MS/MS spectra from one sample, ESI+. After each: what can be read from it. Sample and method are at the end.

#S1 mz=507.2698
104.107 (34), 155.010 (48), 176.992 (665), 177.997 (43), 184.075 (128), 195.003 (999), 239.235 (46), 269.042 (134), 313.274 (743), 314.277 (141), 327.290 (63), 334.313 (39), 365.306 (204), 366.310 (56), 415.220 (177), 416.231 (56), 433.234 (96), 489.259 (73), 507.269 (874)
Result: Probably LPG 16:0, C22H45O9P, as [M+Na]+. Eluted at 6.7 min.
Fragment ions: m/z 176.992 C3H7NaO5P+ | m/z 195.003 C3H9NaO6P+ | m/z 313.274 C19H37O3+ | m/z 327.290 C20H39O3+ | m/z 489.259 C22H43NaO8P+ (H2O lost) | m/z 507.269 precursor

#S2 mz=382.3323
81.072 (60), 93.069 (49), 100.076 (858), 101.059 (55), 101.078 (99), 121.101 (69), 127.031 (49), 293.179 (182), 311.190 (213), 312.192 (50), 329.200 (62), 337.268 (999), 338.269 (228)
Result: Ion formula C23H44NO3+; adduct and structure open. This scan alone may not settle the call. Some main peaks are unassigned, so the spectrum may be mixed. Eluted at 7.8 min.

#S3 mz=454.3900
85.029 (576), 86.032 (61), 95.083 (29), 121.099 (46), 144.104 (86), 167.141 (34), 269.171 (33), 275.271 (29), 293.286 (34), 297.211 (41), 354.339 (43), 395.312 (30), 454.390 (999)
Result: Ion formula C27H52NO4+; adduct and structure open. Class: Fatty Acyls. This scan alone may not settle the call. Eluted at 7.4 min.
Fragment ions: m/z 85.029 C4H5O2+ | m/z 454.390 precursor

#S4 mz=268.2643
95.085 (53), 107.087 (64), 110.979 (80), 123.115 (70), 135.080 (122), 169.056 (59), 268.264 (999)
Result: Best ion formula, uncertain: C17H34NO+. Eluted at 5.9 min.

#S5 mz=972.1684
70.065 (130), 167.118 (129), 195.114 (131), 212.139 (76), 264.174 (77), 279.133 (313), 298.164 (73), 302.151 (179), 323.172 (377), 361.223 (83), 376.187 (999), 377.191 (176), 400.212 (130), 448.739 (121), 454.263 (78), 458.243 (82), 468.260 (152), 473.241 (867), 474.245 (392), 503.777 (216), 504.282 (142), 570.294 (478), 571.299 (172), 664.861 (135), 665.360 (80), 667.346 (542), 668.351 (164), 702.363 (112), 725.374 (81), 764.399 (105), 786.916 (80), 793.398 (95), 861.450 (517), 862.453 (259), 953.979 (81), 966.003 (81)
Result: By mass alone: 167.118 C9H15N2O+, 70.065 C4H8N+. Eluted at 4.3 min.

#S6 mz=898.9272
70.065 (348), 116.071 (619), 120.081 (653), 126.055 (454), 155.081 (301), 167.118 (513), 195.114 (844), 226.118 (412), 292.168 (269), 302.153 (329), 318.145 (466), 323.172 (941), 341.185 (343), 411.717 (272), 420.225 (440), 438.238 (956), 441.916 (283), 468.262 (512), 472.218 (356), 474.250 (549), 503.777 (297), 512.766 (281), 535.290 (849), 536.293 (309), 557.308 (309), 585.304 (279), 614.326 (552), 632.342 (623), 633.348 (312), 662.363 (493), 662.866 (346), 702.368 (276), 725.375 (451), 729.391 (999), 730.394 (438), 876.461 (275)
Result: By mass alone: 126.055 C6H8NO2+, 120.081 C8H10N+, 116.071 C5H10NO2+, 70.065 C4H8N+. Commonly read as 120.081 (phenylalanine immonium), 70.065 (proline immonium), though other structures fit. Eluted at 4.4 min.

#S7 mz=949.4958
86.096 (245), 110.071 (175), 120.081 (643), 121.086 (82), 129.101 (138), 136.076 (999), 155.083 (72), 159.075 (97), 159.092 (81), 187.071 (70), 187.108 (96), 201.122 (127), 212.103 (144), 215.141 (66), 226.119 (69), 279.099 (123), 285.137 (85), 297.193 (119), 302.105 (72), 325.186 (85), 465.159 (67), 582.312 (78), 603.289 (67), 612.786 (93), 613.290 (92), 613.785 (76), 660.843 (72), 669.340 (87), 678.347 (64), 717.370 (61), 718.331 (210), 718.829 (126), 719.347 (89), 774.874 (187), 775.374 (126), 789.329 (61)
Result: By mass alone: 159.092 C10H11N2+, 136.076 C8H10NO+, 120.081 C8H10N+, 110.071 C5H8N3+, 86.096 C5H12N+. Commonly read as 136.076 (tyrosine immonium), 120.081 (phenylalanine immonium), 110.071 (histidine immonium), though other structures fit. Eluted at 4.7 min.

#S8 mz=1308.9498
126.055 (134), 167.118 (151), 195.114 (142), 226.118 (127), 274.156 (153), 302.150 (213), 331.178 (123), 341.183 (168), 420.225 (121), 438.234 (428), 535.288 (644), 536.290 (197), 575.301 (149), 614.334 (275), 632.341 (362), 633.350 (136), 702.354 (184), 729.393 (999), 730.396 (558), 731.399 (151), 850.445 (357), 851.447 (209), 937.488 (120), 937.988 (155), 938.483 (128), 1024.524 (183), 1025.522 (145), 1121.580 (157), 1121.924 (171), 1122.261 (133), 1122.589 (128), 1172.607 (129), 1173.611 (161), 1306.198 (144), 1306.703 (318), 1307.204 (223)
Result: By mass alone: 167.118 C9H15N2O+, 126.055 C6H8NO2+. Eluted at 4.6 min.

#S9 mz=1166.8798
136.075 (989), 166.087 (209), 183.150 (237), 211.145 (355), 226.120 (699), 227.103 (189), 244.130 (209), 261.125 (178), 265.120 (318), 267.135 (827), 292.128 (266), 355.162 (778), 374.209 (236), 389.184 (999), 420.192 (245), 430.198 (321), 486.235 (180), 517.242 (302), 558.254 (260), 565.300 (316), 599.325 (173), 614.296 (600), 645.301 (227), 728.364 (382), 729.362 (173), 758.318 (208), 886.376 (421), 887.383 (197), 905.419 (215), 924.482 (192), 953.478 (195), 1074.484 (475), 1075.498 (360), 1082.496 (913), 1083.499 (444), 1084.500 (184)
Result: By mass alone: 166.087 C9H12NO2+. Eluted at 4.2 min.

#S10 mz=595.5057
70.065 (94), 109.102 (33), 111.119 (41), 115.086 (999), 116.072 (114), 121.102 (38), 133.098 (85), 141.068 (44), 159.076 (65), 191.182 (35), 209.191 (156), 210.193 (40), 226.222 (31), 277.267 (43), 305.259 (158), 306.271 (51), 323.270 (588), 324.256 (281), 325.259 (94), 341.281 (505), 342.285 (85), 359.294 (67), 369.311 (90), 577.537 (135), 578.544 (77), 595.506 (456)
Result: [M+H]+ of C35H66N2O5; a weak lead is CCCCCCC=CCCCCCCCC(=O)OC(CCCCCC)CCCCCCC(=O)NC(CCCN)C(=O)O or something close to it. Class: Carboxylic acids and derivatives. Eluted at 8.4 min.
Fragment ions: m/z 70.065 C4H8N+ | m/z 115.086 C5H11N2O+ | m/z 133.098 C5H13N2O2+ | m/z 159.076 C6H11N2O3+ | m/z 305.259 C19H33N2O+ | m/z 323.270 C19H35N2O2+ | m/z 324.256 C22H32N2+• | m/z 341.281 C19H37N2O3+ | m/z 369.311 C21H41N2O3+ | m/z 595.506 precursor
Candidates for C35H66N2O5 [M+H]+, with the chance of each: 0.28 CCCCCCC=CCCCCCCCC(=O)OC(CCCCCC)CCCCCCC(=O)NC(CCCN)C(=O)O | 0.07 CCCCC=CCCCCCCCC(=O)OC(CCCCCCCC)CCCCCCC(=O)NC(CCCN)C(=O)O | 0.03 CCCCCCC=CCCCCCCCC(=O)OC(CCCCCCC)CCCCCC(=O)NC(CCCN)C(=O)O (in silico) | 0.62 none of these

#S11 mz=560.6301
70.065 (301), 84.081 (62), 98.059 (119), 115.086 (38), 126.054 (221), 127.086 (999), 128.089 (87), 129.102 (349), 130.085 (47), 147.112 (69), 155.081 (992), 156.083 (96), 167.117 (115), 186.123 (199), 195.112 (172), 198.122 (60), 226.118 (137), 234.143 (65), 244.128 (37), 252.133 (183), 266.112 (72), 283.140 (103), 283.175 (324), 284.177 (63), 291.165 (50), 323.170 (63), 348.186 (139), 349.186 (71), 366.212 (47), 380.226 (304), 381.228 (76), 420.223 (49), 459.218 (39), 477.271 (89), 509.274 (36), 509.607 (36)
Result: By mass alone: 84.081 C5H10N+, 70.065 C4H8N+. Commonly read as 70.065 (proline immonium), though other structures fit. Eluted at 2.5 min.

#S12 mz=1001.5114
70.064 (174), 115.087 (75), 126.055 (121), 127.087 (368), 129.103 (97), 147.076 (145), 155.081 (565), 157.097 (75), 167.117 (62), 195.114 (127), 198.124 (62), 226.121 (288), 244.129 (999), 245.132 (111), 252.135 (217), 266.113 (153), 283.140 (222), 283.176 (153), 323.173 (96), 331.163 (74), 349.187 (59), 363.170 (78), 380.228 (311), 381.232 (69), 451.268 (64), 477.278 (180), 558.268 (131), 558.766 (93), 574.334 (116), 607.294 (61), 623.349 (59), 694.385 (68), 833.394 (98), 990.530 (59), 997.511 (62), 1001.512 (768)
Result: By mass alone: 157.097 C7H13N2O2+, 147.076 C5H11N2O3+, 129.103 C6H13N2O+, 127.087 C6H11N2O+, 115.087 C5H11N2O+, 70.064 C4H8N+. Commonly read as 70.064 (proline immonium), though other structures fit. Eluted at 2.9 min.

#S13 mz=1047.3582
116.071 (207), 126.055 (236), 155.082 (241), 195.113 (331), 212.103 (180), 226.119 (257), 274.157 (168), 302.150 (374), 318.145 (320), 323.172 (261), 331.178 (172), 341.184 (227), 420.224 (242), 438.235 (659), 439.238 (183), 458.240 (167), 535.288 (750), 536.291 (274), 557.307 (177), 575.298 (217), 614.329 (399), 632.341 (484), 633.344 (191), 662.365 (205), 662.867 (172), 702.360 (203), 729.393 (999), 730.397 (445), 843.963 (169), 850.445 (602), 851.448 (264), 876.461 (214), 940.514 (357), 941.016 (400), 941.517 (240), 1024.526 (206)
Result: By mass alone: 155.082 C7H11N2O2+, 126.055 C6H8NO2+, 116.071 C5H10NO2+. Eluted at 4.5 min.

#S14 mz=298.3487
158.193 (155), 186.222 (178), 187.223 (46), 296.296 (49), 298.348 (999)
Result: Ion formula C20H44N+; adduct and structure open. This scan alone may not settle the call. Eluted at 6.7 min.

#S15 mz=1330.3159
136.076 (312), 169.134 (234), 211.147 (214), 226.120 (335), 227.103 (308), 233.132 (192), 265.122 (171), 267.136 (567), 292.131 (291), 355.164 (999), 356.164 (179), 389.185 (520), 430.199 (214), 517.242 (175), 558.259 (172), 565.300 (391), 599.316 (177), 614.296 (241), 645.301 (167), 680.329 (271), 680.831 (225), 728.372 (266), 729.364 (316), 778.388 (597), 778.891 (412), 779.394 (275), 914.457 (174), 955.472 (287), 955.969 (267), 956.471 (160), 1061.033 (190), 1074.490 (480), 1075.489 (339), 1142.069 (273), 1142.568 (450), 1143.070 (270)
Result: By mass alone: 169.134 C9H17N2O+, 136.076 C8H10NO+. Commonly read as 136.076 (tyrosine immonium), though other structures fit. Eluted at 4.2 min.

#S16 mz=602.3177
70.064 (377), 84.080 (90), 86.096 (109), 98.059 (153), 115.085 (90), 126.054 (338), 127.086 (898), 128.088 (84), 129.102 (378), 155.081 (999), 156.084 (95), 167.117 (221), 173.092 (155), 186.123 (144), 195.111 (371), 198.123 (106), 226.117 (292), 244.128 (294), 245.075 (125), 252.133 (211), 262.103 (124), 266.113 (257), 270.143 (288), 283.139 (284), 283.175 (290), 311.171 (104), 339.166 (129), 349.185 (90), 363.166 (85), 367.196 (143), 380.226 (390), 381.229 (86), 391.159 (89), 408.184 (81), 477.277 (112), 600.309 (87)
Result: By mass alone: 173.092 C7H13N2O3+, 86.096 C5H12N+, 70.064 C4H8N+. Commonly read as 70.064 (proline immonium), though other structures fit. Eluted at 2.6 min.

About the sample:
Source: Homo sapiens
Mass spectrometer: maXis
Time: time point 5
Extract: methanol
Material: saliva
Study: SEED - Saliva Metabolomics
